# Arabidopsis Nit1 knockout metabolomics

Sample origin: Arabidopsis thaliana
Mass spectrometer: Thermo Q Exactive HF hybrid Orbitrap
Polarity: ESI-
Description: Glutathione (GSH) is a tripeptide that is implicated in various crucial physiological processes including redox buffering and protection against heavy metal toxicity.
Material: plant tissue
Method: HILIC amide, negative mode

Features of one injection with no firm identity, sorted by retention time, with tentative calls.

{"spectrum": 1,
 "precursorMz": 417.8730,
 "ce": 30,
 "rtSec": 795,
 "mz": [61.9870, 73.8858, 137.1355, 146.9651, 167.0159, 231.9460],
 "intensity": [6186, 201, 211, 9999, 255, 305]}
Likely salt cluster ion: N5O15Na3K-.

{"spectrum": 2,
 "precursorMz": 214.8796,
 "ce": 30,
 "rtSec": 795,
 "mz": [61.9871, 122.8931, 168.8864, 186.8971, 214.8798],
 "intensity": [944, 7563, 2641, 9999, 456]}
Reads as inorganic or metal-containing ion.

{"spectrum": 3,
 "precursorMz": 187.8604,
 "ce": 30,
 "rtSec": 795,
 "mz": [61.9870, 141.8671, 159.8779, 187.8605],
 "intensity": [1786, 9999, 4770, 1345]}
Reads as inorganic or metal-containing ion.

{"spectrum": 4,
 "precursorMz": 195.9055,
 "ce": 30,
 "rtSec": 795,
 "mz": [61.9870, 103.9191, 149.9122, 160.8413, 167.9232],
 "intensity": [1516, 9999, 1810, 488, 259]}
Reads as inorganic or metal-containing ion.

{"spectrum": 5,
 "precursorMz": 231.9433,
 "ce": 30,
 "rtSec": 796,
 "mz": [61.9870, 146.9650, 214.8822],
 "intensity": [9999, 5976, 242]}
Likely salt cluster ion: N3O9Na2-.

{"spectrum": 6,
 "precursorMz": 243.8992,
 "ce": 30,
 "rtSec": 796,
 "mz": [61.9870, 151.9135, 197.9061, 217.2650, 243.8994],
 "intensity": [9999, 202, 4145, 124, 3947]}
Reads as inorganic or metal-containing ion. This scan alone may not settle the call.

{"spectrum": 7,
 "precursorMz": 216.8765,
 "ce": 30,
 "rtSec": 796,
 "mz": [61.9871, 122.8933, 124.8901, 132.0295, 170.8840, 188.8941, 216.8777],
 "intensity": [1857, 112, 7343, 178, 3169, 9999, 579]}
Reads as inorganic or metal-containing ion.

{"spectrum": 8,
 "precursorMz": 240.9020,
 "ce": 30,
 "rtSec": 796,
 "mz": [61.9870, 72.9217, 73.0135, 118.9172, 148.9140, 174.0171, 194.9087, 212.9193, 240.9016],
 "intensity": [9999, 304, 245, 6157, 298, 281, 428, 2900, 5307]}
Reads as inorganic or metal-containing ion.

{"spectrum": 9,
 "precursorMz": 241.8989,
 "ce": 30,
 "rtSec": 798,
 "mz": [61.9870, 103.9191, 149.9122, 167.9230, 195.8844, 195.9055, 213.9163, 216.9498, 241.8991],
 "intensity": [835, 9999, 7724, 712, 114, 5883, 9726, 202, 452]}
Reads as inorganic or metal-containing ion.

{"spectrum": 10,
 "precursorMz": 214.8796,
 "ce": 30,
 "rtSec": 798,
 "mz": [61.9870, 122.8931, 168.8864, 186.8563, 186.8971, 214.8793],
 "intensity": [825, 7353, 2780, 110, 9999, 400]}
Reads as inorganic or metal-containing ion.

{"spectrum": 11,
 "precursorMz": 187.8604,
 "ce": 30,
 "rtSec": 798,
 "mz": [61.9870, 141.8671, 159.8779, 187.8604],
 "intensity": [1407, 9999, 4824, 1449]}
Reads as inorganic or metal-containing ion.

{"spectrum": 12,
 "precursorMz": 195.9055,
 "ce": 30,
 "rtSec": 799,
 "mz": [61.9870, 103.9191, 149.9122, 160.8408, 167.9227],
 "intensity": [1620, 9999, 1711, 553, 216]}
Reads as inorganic or metal-containing ion.

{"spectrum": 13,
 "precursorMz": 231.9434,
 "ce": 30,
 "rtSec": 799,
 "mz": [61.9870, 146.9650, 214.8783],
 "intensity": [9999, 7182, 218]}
Likely salt cluster ion: N3O9Na2-.

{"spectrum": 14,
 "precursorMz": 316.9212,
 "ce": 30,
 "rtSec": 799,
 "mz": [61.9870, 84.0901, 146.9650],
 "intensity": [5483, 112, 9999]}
Likely salt cluster ion: N4O12Na3-. This scan alone may not settle the call.

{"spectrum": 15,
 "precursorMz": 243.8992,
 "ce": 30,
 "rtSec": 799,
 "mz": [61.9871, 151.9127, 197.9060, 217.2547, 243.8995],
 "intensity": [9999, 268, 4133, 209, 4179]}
Reads as inorganic or metal-containing ion. This scan alone may not settle the call.

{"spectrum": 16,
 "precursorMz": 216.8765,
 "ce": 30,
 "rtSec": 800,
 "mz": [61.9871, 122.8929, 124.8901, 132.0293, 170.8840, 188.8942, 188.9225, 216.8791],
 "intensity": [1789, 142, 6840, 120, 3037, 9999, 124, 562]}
Reads as inorganic or metal-containing ion.
